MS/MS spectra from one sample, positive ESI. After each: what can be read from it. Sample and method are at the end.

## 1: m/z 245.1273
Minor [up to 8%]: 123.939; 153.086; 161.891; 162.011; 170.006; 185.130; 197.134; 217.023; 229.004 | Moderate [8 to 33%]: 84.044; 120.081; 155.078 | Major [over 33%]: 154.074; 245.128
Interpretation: Fragment formulas: 120.081 C8H10N+, 84.044 C4H6NO+. Tentatively cyclo(L-Phe-D-Pro), O=C1NC(Cc2ccccc2)C(=O)N2CCCC12 or a related isomer (C14H16N2O2, [M+H]+). RT 11.0 min.

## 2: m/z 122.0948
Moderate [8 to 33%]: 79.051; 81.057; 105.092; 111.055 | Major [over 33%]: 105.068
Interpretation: C8H12N+; most likely C8H11N as [M+H]+. No structure assigned. RT 11.0 min.
Possible structures for C8H11N [M+H]+ (probability): Phenethylamine, NCCc1ccccc1 9%; 2,6-Xylidine, Cc1cccc(C)c1N 7%; 2,3-Xylidine, Cc1cccc(N)c1C 4%; (2-methylphenyl)methanamine, Cc1ccccc1CN 4%; other 76%

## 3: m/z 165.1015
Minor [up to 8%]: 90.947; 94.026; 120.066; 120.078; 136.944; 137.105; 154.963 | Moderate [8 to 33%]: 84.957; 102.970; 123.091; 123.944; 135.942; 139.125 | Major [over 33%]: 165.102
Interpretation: Ion formula probably C9H13N2O+. This scan alone may not settle the call. RT 11.0 min.

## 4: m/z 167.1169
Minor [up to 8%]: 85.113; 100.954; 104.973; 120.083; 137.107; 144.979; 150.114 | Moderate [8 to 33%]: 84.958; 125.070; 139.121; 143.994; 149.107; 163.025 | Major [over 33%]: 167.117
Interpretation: Ion formula probably C9H15N2O+. This scan alone may not settle the call. RT 11.1 min.

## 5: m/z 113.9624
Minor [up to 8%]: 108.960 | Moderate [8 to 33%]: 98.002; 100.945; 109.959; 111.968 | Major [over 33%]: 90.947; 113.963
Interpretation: Likely iron adduct ion: FeC2H4NO+. This scan alone may not settle the call. RT 11.1 min.

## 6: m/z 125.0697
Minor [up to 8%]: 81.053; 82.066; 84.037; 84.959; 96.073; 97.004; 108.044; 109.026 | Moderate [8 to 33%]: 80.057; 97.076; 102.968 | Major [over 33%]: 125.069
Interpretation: Ion formula probably C6H9N2O+. This scan alone may not settle the call. RT 11.3 min.

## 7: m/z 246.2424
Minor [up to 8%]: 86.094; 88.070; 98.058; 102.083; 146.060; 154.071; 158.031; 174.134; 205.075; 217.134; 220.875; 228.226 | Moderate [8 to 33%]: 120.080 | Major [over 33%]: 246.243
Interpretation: Ion formula probably C14H32NO2+. RT 11.4 min.

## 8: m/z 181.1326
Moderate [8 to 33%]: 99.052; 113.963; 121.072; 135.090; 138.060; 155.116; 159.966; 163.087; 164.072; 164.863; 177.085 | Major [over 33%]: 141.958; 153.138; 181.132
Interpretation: Ion formula probably C10H17N2O+. This scan alone may not settle the call. RT 11.4 min.

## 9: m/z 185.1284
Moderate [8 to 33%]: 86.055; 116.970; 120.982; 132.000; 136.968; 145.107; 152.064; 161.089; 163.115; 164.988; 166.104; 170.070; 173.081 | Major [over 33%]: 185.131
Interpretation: Unassigned. RT 11.4 min.

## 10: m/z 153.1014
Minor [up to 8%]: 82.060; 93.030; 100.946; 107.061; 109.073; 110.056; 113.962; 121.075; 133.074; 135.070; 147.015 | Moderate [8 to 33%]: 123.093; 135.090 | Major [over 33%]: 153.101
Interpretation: Fragment formulas: 135.090 C8H11N2+, 121.075 C7H9N2+, 107.061 C6H7N2+. C8H13N2O+; most likely C8H12N2O as [M+H]+. No structure assigned. RT 11.4 min.

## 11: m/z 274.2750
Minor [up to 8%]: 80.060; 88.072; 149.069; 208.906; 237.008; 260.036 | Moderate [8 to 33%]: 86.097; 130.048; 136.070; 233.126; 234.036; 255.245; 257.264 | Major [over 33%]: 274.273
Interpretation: Ion formula probably C16H36NO2+. This scan alone may not settle the call. RT 11.5 min.

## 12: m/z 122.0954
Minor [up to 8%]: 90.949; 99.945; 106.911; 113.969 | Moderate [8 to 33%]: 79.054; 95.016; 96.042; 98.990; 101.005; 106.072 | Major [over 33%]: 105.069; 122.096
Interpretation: The ion is C8H12N+. Class: Benzene and substituted derivatives. This scan alone may not settle the call. RT 11.5 min.

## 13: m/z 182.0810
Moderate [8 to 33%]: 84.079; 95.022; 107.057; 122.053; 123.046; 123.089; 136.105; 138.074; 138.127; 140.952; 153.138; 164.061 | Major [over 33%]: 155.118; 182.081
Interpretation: Ion formula probably C9H12NO3+. This scan alone may not settle the call. RT 11.6 min.

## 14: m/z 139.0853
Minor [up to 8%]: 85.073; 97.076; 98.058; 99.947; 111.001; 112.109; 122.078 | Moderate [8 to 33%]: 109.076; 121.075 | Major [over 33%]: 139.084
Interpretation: Peaks explained: 121.075 C7H9N2+, 109.076 C6H9N2+, 98.058 C5H8NO+, 97.076 C5H9N2+. C7H11N2O+; most likely C7H10N2O as [M+H]+. No structure assigned. RT 11.6 min.

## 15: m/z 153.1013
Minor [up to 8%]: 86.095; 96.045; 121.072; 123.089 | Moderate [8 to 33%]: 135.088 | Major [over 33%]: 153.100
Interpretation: The ion is C8H13N2O+. This scan alone may not settle the call. RT 11.9 min.

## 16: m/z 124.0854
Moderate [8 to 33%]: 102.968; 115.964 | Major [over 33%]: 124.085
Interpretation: Reads as inorganic or metal-containing ion. This scan alone may not settle the call. RT 12.2 min.

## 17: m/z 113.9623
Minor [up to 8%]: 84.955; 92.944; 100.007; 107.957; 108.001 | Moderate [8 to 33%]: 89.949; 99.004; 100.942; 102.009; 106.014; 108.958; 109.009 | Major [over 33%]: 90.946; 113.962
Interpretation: Reads as inorganic or metal-containing ion. RT 12.2 min.

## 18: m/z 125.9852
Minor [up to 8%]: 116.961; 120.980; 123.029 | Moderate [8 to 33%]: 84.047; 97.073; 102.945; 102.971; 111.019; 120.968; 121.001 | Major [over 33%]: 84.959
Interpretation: Likely calcium adduct ion: CaC3H4NO2+. This scan alone may not settle the call. RT 12.3 min.

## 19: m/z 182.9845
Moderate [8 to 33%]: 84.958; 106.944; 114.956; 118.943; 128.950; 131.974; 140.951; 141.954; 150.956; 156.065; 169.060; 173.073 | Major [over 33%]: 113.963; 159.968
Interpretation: Reads as inorganic or metal-containing ion. This scan alone may not settle the call. RT 12.4 min.

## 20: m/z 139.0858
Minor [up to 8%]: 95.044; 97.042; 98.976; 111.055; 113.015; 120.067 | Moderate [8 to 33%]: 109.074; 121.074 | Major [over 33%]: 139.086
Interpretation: Assigned ions: 121.074 C7H9N2+, 111.055 C5H7N2O+, 109.074 C6H9N2+. Ion formula probably C7H11N2O+. RT 12.6 min.

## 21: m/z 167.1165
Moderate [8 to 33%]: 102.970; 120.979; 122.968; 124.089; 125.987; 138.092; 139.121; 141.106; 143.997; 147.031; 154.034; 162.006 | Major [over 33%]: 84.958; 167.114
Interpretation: Neutral losses: CO to 139.121. Small ions: 138.092 C8H12NO+. RT 12.7 min.

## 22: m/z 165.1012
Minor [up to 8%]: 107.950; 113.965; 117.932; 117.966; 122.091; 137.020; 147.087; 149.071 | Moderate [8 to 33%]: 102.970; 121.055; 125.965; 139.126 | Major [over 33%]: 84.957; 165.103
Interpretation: Ion formula probably C9H13N2O+. This scan alone may not settle the call. RT 12.9 min.

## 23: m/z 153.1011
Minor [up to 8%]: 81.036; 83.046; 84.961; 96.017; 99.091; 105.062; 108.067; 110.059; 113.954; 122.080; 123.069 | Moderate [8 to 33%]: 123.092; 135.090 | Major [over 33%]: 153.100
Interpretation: C8H13N2O+; most likely C8H12N2O as [M+H]+. No structure assigned. This scan alone may not settle the call. RT 13.0 min.
Possible structures for C8H12N2O [M+H]+ (probability): Cc1cnc(CCO)c(C)n1 (in silico) 5%; CCc1cnc(CCO)cn1 (in silico) 4%; CCc1cncc(CCO)n1 (in silico) 3%; other 88%

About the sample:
Source given for the study: Escherichia coli
MS platform: maXis 4G
Material: culture supernatant
Medium: tryptic soy broth
Extract: solid-phase extraction, methanol eluate
Data set: AMG Bloom Attack
Repository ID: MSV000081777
